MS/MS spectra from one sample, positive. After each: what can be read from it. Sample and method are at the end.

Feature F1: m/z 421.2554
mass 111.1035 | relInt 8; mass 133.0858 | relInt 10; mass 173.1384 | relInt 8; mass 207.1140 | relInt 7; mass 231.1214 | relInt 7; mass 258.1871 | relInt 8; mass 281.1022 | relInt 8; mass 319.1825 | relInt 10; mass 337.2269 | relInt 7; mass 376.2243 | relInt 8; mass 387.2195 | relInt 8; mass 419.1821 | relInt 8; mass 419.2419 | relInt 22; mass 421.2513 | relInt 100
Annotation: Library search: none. No confident formula. Eluted at 4.8 min.

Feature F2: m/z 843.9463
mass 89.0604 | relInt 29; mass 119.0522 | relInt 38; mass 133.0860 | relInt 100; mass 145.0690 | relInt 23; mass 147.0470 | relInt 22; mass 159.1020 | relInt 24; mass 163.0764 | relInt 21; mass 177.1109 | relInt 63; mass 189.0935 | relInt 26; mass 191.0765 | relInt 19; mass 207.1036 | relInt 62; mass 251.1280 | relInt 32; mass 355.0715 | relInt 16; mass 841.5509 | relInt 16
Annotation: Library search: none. No confident formula. Low-mass fragments fit 159.1020 C8H15O3+, 89.0604 C4H9O2+. Eluted at 7.4 min.

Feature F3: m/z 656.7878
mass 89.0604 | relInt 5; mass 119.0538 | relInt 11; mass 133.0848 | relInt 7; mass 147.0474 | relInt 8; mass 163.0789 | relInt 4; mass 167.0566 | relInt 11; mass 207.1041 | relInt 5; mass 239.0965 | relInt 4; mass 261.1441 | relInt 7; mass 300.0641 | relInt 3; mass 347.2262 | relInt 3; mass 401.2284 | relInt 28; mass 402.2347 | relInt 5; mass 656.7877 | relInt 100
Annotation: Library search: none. No confident formula. Low-mass fragments fit 89.0604 C4H9O2+. Eluted at 8.7 min.

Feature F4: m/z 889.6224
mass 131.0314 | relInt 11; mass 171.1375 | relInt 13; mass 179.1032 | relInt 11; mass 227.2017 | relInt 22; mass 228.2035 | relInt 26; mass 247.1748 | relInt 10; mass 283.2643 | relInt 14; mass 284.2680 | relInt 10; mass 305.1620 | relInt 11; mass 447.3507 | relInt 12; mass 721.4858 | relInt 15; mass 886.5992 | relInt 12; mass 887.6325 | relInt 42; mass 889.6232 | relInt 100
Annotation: The ion is C46H90NaO14+. This ion alone may not settle the call. Eluted at 8.8 min.

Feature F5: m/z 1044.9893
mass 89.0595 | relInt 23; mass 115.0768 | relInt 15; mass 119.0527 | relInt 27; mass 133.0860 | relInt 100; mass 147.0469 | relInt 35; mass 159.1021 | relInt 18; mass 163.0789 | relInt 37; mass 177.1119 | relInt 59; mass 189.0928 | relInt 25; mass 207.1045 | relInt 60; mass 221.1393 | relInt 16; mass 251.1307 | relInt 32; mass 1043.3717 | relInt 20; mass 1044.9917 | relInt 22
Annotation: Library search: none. No confident formula. Low-mass fragments fit 159.1021 C8H15O3+, 89.0595 C4H9O2+. Eluted at 9.2 min.

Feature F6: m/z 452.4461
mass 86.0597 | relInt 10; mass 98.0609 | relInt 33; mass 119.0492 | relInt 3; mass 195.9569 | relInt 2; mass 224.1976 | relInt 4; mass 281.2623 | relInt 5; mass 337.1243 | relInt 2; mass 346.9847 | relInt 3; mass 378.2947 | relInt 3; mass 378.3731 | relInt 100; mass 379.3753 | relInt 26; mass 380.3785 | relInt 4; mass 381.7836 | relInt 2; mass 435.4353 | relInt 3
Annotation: Ion formula probably C29H58NO2+. (p = 0.84). Eluted at 9.3 min.
Annotated peaks: 86.0597 C4H8NO+; 98.0609 C5H8NO+; 378.3731 C25H48NO+

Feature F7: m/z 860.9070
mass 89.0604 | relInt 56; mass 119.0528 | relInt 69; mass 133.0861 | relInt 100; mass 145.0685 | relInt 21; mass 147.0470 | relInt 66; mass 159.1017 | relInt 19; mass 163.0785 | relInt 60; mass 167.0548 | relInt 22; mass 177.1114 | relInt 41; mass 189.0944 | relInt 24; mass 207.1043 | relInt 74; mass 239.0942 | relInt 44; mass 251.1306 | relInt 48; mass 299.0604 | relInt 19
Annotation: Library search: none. No confident formula. Low-mass fragments fit 89.0604 C4H9O2+. Eluted at 9.4 min.

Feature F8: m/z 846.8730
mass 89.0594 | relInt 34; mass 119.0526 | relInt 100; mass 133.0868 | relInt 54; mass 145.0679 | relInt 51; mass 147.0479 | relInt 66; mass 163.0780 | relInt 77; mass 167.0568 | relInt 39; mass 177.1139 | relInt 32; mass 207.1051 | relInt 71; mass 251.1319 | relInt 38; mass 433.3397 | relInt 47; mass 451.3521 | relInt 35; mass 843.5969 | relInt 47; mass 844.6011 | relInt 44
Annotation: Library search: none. No confident formula. Low-mass fragments fit 89.0594 C4H9O2+. Eluted at 9.6 min.

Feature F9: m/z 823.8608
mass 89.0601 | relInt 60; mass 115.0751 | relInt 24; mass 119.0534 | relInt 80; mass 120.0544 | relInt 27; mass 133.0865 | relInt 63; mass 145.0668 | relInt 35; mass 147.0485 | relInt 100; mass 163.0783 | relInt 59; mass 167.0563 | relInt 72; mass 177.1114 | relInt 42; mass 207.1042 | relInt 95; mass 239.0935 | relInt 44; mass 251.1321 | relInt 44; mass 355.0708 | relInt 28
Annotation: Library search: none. No confident formula. Low-mass fragments fit 89.0601 C4H9O2+. Eluted at 9.6 min.

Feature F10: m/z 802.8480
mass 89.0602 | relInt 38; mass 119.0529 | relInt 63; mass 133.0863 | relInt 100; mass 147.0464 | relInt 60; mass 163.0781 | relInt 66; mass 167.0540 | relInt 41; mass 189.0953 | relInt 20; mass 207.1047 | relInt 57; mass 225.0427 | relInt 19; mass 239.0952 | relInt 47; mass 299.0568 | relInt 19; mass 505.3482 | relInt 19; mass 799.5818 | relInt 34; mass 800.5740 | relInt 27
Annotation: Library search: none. No confident formula. Low-mass fragments fit 89.0602 C4H9O2+. Eluted at 9.6 min.

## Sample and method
Organism: Homo sapiens
MS platform: maXis
Material: face skin swab
Time: clinic visit
Method: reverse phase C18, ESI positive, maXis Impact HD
Extract: methanol 100%
Clinical group: transplant recipients, chronic illness
Treatment: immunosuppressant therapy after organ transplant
Side: Left
Project: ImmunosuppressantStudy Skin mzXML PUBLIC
